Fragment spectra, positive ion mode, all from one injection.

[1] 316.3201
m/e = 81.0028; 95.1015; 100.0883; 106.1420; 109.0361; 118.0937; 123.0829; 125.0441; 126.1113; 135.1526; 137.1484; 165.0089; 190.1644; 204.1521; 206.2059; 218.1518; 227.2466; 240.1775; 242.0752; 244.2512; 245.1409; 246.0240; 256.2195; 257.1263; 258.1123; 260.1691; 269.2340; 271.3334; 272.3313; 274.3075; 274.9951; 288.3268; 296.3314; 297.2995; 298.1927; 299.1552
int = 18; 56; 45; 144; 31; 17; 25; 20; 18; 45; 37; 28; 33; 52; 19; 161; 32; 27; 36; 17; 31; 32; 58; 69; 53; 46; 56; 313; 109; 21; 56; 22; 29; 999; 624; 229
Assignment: Tentative composition C19H42NO2+. This scan alone may not settle the call. RT = 9.9 min

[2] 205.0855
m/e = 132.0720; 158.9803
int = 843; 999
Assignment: Tentative composition C12H13O3+. This scan alone may not settle the call. RT = 8.3 min

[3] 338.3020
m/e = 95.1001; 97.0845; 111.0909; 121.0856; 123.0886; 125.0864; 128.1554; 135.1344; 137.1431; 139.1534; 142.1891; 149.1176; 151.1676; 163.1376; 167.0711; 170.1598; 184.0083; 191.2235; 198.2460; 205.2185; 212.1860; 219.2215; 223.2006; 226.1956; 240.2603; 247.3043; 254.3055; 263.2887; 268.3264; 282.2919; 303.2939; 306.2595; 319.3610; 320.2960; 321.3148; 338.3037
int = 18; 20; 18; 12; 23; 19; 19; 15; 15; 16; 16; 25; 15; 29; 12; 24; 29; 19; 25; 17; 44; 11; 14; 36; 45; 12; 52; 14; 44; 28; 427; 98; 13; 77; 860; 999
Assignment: Tentative composition C19H41NNaO2+. This ion alone may not settle the call. Some main peaks are unassigned, so the spectrum may be mixed. RT = 8.5 min

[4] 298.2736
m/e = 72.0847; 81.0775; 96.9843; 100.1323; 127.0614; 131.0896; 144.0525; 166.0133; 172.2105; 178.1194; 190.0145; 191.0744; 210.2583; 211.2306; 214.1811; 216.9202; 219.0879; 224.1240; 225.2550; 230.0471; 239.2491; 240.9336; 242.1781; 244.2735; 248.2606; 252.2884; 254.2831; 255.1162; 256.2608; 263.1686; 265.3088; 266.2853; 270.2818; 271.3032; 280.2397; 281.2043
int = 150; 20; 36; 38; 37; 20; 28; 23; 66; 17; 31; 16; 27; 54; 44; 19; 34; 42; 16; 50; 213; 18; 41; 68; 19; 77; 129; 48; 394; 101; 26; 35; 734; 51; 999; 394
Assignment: The ion is C18H36NO2+. RT = 9.6 min

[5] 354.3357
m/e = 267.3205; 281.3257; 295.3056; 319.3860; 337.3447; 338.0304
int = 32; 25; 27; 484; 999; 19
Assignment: Tentative composition C22H44NO2+. Some main peaks are unassigned, so the spectrum may be mixed. RT = 8.8 min

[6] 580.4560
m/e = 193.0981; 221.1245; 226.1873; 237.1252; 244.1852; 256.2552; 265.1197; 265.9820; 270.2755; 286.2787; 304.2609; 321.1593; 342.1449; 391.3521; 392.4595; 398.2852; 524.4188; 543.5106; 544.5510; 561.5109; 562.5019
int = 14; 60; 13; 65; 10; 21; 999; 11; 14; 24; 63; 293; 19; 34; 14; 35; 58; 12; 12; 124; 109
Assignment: Tentative composition C34H62NO6+. This scan alone may not settle the call. RT = 9.8 min

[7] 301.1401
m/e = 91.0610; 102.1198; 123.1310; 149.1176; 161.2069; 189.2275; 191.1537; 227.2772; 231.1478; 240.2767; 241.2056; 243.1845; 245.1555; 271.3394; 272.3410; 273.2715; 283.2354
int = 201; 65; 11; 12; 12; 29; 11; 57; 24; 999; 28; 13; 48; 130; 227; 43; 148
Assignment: The ion is C16H22NaO4+. This scan alone may not settle the call. RT = 9.3 min

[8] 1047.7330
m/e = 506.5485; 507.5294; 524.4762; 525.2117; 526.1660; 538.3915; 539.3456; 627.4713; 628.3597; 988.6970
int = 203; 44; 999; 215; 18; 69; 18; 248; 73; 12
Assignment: The ion is C52H109N2O14P2+. This scan alone may not settle the call. Some main peaks are unassigned, so the spectrum may be mixed. RT = 9.0 min

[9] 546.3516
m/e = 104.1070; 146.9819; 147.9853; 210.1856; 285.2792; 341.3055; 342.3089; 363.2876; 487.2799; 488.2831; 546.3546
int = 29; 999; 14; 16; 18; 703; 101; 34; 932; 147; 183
annotation = -; C2H5NaO4P+; -; -; -; C21H41O3+; -; -; C23H45NaO7P+; -; C26H54NNaO7P+ precursor
Assignment: Tentatively the lipid LPC 18:0 (C26H54NO7P, [M+Na]+). RT = 8.6 min

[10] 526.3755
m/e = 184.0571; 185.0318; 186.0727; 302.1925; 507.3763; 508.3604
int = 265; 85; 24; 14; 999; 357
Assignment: Tentative composition C26H55NO7P+. What was isolated is the M+2 isotope of that ion. RT = 9.1 min

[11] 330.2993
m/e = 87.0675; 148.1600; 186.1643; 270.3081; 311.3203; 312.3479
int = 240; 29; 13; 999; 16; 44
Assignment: Tentative composition C19H40NO3+. RT = 9.2 min

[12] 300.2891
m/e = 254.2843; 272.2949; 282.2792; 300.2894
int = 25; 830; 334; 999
annotation = -; C17H38NO+; C18H36NO+; C18H38NO2+ precursor
Assignment: Ion C18H38NO2+, likely [M+H]+ of C18H37NO2; structure open. RT = 8.8 min

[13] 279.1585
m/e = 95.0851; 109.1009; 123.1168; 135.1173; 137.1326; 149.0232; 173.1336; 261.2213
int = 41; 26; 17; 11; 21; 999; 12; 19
annotation = C7H11+; -; -; -; -; C8H5O3+; -; -
Assignment: Ion C16H23O4+, likely [M+H]+ of C16H22O4; structure open. RT = 8.8 min.
Chance of each structure for C16H22O4 [M+H]+: Dibutyl phthalate, CCCCOC(=O)c1ccccc1C(=O)OCCCC 0.30; Diisobutyl phthalate, CC(C)COC(=O)c1ccccc1C(=O)OCC(C)C 0.07; MEHP, CCCCC(CC)COC(=O)c1ccccc1C(=O)O 0.05; not listed 0.58

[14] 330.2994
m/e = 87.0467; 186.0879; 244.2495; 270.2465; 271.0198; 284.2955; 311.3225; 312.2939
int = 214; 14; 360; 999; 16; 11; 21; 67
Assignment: Tentative composition C19H40NO3+. Some main peaks are unassigned, so the spectrum may be mixed. RT = 8.7 min

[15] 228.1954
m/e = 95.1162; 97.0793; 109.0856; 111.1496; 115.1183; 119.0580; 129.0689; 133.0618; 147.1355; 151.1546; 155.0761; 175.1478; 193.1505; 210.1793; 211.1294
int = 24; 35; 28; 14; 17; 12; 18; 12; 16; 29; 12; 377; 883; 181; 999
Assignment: The ion is C13H26NO2+. This scan alone may not settle the call. Some main peaks are unassigned, so the spectrum may be mixed. RT = 9.7 min

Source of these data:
Organism: Homo sapiens
Material: plasma
Extract: modified Folch chloroform/methanol
Method: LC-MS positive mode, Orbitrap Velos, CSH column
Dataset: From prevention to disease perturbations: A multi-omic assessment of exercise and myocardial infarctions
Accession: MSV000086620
